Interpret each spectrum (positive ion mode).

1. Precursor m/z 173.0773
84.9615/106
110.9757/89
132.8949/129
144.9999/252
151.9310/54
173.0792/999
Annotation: Ion formula probably C6H14NaO4+. A better scan would help confirm this. tR 1.7 min.

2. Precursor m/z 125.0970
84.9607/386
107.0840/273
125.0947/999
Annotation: Ion formula probably C8H13O+. A better scan would help confirm this. tR 2.7 min.

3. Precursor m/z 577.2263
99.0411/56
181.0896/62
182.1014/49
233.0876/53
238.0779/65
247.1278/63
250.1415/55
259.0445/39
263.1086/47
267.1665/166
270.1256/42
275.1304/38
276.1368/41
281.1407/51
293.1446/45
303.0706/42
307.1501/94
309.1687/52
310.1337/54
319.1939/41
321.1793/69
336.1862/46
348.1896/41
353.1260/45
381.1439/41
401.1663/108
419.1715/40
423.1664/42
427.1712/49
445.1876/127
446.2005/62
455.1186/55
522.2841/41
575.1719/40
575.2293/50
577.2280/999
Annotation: Ion formula probably C27H38NaO12+. A better scan would help confirm this. tR 3.0 min.
Fragment ions: 577.2280: precursor | 445.1876: C24H29O8+ | 423.1664: C21H27O9+ | 419.1715: C22H27O8+ | 401.1663: C15H29O12+ | 321.1793: C20H26NaO2+ | 263.1086: C9H20NaO7+ | 259.0445: C10H11O8+ | 99.0411: C3H8NaO2+

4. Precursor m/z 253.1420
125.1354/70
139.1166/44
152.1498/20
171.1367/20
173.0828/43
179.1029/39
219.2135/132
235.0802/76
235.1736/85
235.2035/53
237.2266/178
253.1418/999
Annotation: Ion formula probably C12H22NaO4+. A better scan would help confirm this. tR 3.1 min.

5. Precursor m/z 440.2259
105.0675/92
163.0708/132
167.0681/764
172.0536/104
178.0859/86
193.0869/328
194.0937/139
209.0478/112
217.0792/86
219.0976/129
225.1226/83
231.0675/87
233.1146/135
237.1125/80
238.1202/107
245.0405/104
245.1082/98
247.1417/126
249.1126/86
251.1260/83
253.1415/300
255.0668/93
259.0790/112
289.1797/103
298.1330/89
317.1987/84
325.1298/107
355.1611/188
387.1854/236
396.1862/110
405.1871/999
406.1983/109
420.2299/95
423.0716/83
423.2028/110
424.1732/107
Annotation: Ion formula probably C22H34NO8+. tR 3.1 min.
Fragment ions: 423.2028: C22H31O8+ (NH3 lost) | 405.1871: C22H29O7+ (H2O + NH3 lost) | 289.1797: C18H25O3+ | 259.0790: C11H15O7+ | 253.1415: C14H21O4+ | 251.1260: C14H19O4+ | 249.1126: C14H17O4+ | 237.1125: C13H17O4+ | 193.0869: C11H13O3+ | 178.0859: C10H12NO2+

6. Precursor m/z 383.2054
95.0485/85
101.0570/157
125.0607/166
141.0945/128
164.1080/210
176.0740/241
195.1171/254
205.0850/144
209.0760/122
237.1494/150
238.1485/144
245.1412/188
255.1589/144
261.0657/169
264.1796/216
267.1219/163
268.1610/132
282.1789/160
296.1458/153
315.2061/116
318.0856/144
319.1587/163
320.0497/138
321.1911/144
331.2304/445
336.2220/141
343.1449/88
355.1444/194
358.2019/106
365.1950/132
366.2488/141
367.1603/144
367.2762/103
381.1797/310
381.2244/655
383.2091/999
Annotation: Ion formula probably C20H31O7+. This ion alone may not settle the call. Some main peaks are unassigned, so the spectrum may be mixed. tR 3.5 min.

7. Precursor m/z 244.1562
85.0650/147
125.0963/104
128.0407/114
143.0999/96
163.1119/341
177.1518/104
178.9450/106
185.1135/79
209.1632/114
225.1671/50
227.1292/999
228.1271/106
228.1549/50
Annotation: Ion formula probably C12H22NO4+. A better scan would help confirm this. tR 3.7 min.
Fragment ions: 227.1292: C12H19O4+ (NH3 lost) | 163.1119: C11H15O+ (CH7NO3 lost) | 125.0963: C8H13O+ | 85.0650: C5H9O+

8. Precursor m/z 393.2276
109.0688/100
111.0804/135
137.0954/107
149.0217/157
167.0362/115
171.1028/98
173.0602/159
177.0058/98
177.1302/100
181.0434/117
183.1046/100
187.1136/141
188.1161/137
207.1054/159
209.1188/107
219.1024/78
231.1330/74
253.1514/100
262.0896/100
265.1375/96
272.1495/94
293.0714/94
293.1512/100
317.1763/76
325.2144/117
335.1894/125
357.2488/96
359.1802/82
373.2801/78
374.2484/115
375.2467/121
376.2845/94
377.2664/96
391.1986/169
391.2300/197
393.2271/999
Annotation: Ion formula probably C20H34NaO6+. A better scan would help confirm this. tR 3.7 min.

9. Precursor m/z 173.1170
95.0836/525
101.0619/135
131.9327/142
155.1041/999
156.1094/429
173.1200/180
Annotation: Ion formula C9H17O3+; adduct and structure open. A better scan would help confirm this. tR 3.7 min.

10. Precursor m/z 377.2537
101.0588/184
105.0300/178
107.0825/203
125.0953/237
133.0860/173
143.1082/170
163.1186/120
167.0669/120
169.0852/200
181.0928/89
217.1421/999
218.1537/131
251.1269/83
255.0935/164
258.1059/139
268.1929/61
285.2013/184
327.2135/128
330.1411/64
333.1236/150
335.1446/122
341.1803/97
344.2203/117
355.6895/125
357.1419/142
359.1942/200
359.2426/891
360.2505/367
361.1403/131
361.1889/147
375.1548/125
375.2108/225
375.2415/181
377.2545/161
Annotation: Precursor loses H2O to 359.2426. Ranked ion formulas (unconfirmed): C19H37O7+ (score 0.66, explains 45%); C20H33N4O3+ (score 0.32, explains 58%). Top candidate: [M+H]+ of C19H36O7. Under C19H37O7+: assigned ions: 359.2426 C19H35O6+, 327.2135 C18H31O5+, 217.1421 C11H21O4+, 169.0852 C9H13O3+, 133.0860 C6H13O3+, 125.0953 C8H13O+, 101.0588 C5H9O2+. tR 3.9 min.

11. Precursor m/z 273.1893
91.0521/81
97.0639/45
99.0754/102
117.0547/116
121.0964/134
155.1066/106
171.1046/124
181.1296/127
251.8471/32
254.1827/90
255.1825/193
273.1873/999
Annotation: Fragments with one fitting formula: 121.0964 C4H13N2O2+. tR 4.8 min.

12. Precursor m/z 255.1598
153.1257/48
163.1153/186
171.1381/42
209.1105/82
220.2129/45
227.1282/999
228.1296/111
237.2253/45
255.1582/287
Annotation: Ion formula probably C14H23O4+. A better scan would help confirm this. tR 4.9 min.
Candidates for C14H22O4 [M+H]+, with the chance of each: 0.04 ethyl 2-hydroxy-4-oxo-6-pentylcyclohex-2-ene-1-carboxylate, CCCCCC1CC(=O)C=C(O)C1C(=O)OCC | 0.03 CCOC(=O)CC1(C)CCC2C1C(=O)OC2(C)C | 0.03 CCCC12CCC(O1)C(C)(C(=O)OCC)C(=O)C2 | 0.90 none of these
Fragment ions: 255.1582: precursor | 227.1282: C12H19O4+ (C2H4 lost) | 171.1381: C10H19O2+ (C4H4O2 lost)

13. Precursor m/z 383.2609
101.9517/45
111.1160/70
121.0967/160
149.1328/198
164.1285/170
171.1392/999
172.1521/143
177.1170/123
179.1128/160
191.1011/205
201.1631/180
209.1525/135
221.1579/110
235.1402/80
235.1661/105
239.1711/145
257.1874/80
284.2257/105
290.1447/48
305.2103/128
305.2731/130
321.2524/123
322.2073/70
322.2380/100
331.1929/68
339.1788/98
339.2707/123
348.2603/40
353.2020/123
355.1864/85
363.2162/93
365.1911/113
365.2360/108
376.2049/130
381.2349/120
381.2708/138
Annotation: Precursor loses CO2 to 339.2707. Fragments with one fitting formula: 149.1328 C11H17+, 111.1160 C8H15+. tR 5.1 min.

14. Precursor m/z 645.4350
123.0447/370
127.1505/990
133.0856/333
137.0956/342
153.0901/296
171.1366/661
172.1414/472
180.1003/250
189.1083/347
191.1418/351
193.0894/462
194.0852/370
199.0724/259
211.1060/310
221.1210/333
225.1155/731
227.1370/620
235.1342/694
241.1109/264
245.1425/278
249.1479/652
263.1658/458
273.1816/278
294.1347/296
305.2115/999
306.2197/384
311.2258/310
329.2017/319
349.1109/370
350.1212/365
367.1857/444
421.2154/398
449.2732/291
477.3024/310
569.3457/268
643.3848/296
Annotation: Fragments with one fitting formula: 123.0447 C7H7O2+. tR 5.1 min.

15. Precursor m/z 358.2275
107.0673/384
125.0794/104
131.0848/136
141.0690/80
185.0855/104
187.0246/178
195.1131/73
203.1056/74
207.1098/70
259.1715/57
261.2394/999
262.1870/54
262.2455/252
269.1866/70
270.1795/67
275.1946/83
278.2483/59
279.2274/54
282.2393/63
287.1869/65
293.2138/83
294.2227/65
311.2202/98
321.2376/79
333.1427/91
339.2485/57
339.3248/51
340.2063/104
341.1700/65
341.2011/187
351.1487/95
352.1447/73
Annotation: Ion formula probably C15H36NO6S+. A better scan would help confirm this. Some main peaks are unassigned, so the spectrum may be mixed. tR 5.2 min.

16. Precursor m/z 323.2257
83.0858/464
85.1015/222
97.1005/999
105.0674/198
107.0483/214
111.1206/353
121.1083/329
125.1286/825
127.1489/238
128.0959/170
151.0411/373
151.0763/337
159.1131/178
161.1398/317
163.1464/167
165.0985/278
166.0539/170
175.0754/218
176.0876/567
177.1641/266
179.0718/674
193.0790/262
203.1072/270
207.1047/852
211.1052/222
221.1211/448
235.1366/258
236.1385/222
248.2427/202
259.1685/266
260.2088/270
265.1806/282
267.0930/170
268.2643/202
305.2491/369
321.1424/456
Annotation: Fragments with one fitting formula: 127.1489 C9H19+, 97.1005 C7H13+, 85.1015 C6H13+, 83.0858 C6H11+. tR 5.3 min.

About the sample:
Source: Homo sapiens
Instrument: maXis
Preparation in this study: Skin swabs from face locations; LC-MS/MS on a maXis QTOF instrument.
Run details: treatment: Colgate facial cleanser; time: day 14, 24 hours after use; material: facial skin swab
Data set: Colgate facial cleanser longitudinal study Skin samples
